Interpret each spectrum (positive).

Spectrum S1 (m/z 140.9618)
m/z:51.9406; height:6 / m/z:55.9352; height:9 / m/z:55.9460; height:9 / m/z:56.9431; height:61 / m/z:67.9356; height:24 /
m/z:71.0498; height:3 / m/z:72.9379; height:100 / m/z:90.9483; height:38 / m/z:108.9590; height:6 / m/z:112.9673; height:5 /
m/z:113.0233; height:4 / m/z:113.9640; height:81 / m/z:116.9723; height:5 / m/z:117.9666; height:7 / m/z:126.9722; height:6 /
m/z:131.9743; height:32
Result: Reads as inorganic or metal-containing ion. (p = 0.80). Eluted at 2 s.

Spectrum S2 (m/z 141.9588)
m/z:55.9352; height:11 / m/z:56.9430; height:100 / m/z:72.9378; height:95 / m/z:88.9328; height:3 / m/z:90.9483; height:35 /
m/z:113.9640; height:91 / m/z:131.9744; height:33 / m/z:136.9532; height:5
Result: Reads as inorganic or metal-containing ion. (p = 0.80). Eluted at 2 s.

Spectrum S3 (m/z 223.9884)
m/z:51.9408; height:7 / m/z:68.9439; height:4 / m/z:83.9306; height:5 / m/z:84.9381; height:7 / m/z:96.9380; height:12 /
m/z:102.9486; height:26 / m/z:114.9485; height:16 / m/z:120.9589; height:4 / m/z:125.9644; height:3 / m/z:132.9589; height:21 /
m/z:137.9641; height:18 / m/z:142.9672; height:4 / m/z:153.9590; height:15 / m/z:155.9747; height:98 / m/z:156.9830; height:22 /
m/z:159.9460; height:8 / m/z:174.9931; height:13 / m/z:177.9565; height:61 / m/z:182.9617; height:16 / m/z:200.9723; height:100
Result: Reads as inorganic or metal-containing ion. (p = 0.80). Eluted at 3 s.

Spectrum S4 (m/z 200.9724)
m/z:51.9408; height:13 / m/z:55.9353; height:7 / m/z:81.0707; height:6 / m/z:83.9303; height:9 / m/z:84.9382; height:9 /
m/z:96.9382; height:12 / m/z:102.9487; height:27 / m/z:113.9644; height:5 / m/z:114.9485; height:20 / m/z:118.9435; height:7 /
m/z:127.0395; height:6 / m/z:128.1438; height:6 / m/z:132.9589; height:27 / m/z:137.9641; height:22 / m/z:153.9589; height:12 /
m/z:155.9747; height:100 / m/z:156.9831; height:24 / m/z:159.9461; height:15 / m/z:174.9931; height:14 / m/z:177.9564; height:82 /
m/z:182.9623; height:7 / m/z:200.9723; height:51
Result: Reads as inorganic or metal-containing ion. (p = 0.80). Eluted at 3 s.

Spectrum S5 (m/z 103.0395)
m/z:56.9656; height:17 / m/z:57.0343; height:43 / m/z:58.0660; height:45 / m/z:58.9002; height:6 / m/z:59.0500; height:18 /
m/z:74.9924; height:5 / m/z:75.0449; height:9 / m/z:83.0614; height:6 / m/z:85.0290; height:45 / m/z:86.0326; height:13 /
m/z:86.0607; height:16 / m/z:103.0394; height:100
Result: Tentative composition C4H7O3+. (p = 0.58). Eluted at 4 s.
Fragment ions: 103.0394 = precursor | 85.0290 = C4H5O2+ | 75.0449 = C3H7O2+ | 59.0500 = C3H7O+ | 57.0343 = C3H5O+

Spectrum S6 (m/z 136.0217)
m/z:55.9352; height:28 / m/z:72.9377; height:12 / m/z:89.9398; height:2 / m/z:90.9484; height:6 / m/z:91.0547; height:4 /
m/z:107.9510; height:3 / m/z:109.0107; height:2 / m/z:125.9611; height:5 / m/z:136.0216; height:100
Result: Reads as inorganic or metal-containing ion. (p = 0.80). Eluted at 4 s.

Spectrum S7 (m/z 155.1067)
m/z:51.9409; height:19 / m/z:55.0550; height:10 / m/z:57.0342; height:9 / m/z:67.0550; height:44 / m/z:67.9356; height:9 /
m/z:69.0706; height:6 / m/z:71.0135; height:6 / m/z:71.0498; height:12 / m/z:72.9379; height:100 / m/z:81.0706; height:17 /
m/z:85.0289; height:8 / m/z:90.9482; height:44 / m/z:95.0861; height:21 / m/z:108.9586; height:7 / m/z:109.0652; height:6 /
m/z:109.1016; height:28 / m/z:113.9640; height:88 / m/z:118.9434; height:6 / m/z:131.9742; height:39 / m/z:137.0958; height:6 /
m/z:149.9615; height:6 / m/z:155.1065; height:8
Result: C9H15O2+; most likely C9H14O2 as [M+H]+. No structure assigned. Some main peaks are unassigned, so the spectrum may be mixed. Eluted at 5 s.

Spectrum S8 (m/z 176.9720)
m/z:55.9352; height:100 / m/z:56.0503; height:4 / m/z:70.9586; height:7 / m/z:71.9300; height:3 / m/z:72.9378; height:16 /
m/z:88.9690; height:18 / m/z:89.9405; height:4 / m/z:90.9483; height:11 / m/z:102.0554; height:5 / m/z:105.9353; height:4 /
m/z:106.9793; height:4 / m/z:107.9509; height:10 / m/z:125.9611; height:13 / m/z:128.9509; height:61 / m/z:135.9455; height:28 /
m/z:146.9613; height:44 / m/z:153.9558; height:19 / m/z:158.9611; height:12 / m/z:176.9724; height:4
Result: Reads as inorganic or metal-containing ion. (p = 0.80). Eluted at 5 s.

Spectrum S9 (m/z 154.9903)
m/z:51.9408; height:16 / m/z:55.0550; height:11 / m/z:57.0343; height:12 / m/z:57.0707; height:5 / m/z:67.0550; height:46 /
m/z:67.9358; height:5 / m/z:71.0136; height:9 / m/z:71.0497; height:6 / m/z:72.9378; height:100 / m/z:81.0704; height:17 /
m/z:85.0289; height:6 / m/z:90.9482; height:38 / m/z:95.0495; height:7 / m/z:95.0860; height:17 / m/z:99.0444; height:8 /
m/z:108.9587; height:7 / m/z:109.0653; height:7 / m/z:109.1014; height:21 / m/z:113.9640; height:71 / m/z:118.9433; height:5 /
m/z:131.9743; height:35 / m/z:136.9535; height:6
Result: Likely iron adduct ion: FeC4H7N2O+. (p = 0.91). Eluted at 6 s.

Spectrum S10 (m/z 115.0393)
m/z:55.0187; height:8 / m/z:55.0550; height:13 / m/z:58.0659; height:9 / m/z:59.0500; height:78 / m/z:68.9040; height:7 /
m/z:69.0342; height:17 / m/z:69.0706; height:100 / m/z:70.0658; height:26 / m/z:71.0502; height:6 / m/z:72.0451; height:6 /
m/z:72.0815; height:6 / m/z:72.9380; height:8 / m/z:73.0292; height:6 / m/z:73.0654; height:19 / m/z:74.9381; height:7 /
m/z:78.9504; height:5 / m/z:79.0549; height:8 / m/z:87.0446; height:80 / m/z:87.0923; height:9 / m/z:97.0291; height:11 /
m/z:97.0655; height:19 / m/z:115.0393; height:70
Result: Neutral losses: H2O to 97.0291, CO to 87.0446, CH2O2 to 69.0342. Fragments with one fitting formula: 97.0291 C5H5O2+, 87.0446 C4H7O2+, 73.0292 C3H5O2+, 71.0502 C4H7O+, 69.0342 C4H5O+, 59.0500 C3H7O+, 55.0550 C4H7+, 55.0187 C3H3O+. Formula: undetermined. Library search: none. Eluted at 6 s.

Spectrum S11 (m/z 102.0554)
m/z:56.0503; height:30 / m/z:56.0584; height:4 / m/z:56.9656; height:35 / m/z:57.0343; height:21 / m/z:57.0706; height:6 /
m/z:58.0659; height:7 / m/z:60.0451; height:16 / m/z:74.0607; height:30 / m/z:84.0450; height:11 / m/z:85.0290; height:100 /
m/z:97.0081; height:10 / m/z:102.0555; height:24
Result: C4H8NO2+; most likely C4H7NO2 as [M+H]+. No structure assigned. (p = 0.73). Eluted at 7 s.
Fragment ions: 102.0555 = precursor | 85.0290 = C4H5O2+ | 84.0450 = C4H6NO+ | 74.0607 = C3H8NO+ | 60.0451 = C2H6NO+ | 58.0659 = C3H8N+ | 57.0343 = C3H5O+ | 56.0503 = C3H6N+
Possible structures for C4H7NO2 [M+H]+ (probability): Acetoacetamide, CC(=O)CC(N)=O 0.27 | other 0.73

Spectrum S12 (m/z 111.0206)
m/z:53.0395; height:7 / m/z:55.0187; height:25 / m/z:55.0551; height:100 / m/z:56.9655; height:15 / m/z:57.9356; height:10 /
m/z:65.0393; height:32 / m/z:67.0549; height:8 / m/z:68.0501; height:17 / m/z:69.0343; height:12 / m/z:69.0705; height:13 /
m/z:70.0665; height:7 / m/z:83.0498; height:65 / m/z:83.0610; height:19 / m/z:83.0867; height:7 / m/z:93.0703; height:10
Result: Fragments with one fitting formula: 55.0187 C3H3O+. Formula: undetermined. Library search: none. Eluted at 10 s.

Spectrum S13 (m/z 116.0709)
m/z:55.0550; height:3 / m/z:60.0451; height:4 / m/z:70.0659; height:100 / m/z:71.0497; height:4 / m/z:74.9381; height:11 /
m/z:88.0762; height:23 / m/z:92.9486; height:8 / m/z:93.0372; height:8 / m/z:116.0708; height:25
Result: Likely Proline, O=C(O)C1CCCN1 or a close isomer (C5H9NO2, [M+H]+). (p = 0.71). Eluted at 11 s.
Fragment ions: 116.0708 = precursor | 88.0762 = C4H10NO+ | 71.0497 = C4H7O+ | 70.0659 = C4H8N+
Possible structures for C5H9NO2 [M+H]+ (probability): Proline, O=C(O)C1CCCN1 0.36 | other 0.64

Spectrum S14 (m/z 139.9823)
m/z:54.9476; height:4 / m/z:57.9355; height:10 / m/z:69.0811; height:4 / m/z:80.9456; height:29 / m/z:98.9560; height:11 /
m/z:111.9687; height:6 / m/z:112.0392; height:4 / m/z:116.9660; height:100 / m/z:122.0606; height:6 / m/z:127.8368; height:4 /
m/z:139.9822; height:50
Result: Reads as inorganic or metal-containing ion. (p = 0.80). Eluted at 12 s.

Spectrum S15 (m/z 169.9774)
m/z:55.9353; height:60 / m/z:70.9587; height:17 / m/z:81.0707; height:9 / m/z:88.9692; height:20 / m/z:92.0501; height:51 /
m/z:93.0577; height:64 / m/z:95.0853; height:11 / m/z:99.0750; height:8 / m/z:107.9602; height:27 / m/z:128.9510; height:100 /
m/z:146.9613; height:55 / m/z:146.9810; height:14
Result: Reads as inorganic or metal-containing ion. (p = 0.80). Eluted at 12 s.

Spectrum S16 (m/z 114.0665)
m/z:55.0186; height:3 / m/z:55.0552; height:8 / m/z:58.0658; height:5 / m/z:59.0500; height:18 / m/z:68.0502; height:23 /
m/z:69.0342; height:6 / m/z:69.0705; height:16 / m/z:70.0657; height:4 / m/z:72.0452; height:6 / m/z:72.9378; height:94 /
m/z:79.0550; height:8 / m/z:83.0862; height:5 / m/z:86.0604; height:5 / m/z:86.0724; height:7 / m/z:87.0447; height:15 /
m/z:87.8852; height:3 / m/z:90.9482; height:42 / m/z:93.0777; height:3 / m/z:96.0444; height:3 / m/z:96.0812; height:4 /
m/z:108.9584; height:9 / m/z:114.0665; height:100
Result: Tentative composition C4H8N3O+. Eluted at 13 s.

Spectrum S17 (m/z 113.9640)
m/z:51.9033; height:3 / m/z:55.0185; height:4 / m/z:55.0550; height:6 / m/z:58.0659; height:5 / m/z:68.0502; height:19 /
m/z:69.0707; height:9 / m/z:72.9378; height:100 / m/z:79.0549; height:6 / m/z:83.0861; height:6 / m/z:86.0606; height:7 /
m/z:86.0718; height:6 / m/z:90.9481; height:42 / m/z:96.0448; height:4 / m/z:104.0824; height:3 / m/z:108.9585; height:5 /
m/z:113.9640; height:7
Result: Likely iron adduct ion: FeC2H4NO+. (p = 0.97). Eluted at 15 s.

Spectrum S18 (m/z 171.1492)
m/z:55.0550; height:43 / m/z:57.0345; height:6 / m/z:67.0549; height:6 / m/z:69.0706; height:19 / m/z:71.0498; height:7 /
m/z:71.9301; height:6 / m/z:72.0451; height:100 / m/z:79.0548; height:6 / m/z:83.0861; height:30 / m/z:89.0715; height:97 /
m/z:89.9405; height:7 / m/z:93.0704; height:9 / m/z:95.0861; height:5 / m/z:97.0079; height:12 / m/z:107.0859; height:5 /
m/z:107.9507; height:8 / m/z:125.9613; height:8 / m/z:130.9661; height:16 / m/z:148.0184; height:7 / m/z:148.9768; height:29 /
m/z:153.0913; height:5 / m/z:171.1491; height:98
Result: C9H19N2O+; most likely C9H18N2O as [M+H]+. No structure assigned. (p = 0.89). Eluted at 15 s.
Fragment ions: 171.1491 = precursor | 107.0859 = C8H11+ | 95.0861 = C7H11+ | 93.0704 = C7H9+ | 89.0715 = C3H9N2O+ | 83.0861 = C6H11+ | 79.0548 = C6H7+ | 72.0451 = C3H6NO+ | 71.0498 = C4H7O+ | 69.0706 = C5H9+ | 67.0549 = C5H7+ | 57.0345 = C3H5O+ | 55.0550 = C4H7+
Possible structures for C9H18N2O [M+H]+ (probability): 3-Cyclohexyl-1,1-dimethylurea, CN(C)C(=O)NC1CCCCC1 0.36 | other 0.64

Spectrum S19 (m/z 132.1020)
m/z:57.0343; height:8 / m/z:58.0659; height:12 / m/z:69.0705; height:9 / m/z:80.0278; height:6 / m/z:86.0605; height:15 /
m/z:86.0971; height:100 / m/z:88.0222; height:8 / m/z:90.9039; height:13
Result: Tentatively Leucine, CC(C)CC(N)C(=O)O or a related isomer (C6H13NO2, [M+H]+). Likely class: Carboxylic acids and derivatives. (p = 0.52). Eluted at 15 s.
Fragment ions: 86.0971 = C5H12N+ | 86.0605 = C4H8NO+ | 69.0705 = C5H9+ | 58.0659 = C3H8N+ | 57.0343 = C3H5O+
Possible structures for C6H13NO2 [M+H]+ (probability): Leucine, CC(C)CC(N)C(=O)O 0.52 | Isoleucine, CCC(C)C(N)C(=O)O 0.05 | other 0.43

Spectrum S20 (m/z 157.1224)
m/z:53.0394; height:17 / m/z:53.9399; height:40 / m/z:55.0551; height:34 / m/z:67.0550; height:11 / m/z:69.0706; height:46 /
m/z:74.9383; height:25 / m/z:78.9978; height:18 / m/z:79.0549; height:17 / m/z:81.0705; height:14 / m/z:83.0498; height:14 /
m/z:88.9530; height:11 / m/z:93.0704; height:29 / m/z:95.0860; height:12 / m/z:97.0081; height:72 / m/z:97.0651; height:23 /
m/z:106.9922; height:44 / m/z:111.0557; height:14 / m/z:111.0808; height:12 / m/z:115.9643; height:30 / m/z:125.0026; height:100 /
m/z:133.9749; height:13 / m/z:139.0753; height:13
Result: C9H17O2+; most likely C9H16O2 as [M+H]+. No structure assigned. Some main peaks are unassigned, so the spectrum may be mixed. Eluted at 17 s.

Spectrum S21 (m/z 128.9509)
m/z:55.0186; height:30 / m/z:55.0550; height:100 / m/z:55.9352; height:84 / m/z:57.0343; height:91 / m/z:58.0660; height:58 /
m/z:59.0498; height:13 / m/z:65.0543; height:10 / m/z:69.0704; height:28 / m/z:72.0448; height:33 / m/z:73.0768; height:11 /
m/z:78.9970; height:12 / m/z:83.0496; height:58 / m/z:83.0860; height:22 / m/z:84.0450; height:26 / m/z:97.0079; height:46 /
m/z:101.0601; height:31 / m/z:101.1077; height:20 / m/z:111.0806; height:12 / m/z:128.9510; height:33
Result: Tentative composition C2H3Cl2O2+. The call may need more than this one scan. Some main peaks are unassigned, so the spectrum may be mixed. Eluted at 17 s.

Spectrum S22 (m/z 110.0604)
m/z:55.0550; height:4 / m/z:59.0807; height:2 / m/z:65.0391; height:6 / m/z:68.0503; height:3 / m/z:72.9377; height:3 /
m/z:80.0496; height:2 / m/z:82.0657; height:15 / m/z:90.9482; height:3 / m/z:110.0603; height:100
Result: Tentative composition C6H8NO+. (p = 0.71). Eluted at 18 s.
Fragment ions: 110.0603 = precursor | 82.0657 = C5H8N+ | 80.0496 = C5H6N+ | 68.0503 = C4H6N+ | 65.0391 = C5H5+ | 55.0550 = C4H7+

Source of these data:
Species: Mus musculus
Mass spectrometer: Q Exactive
Preparation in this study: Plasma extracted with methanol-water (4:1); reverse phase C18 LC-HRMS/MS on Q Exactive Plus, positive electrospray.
Health: healthy
Extract: methanol-water (4:1)
Material: blood plasma
Strain: C57Bl/6j
Method: C18 positive, Q Exactive Plus
Treatment: prebiotic
Project: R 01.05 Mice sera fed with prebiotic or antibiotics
